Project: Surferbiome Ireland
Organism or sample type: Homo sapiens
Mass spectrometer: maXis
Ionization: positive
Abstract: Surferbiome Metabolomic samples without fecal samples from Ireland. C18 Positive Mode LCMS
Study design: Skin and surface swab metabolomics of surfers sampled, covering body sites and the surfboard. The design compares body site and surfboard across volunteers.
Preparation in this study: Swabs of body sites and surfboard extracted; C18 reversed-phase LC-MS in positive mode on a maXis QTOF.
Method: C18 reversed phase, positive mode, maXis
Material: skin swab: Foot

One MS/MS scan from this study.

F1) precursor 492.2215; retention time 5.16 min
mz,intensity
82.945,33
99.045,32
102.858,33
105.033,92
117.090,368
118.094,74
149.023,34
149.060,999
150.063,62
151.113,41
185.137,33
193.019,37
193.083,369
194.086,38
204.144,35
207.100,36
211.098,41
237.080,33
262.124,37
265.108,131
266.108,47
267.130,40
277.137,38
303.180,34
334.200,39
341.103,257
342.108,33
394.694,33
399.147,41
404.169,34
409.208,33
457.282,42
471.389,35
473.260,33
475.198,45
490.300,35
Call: Ion C25H34NO9+, likely [M+NH4]+ of C25H30O9; structure open. A better scan would help confirm this.
Peak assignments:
475.198 C25H31O9+
265.108 C14H17O5+
149.060 C9H9O2+
105.033 C7H5O+
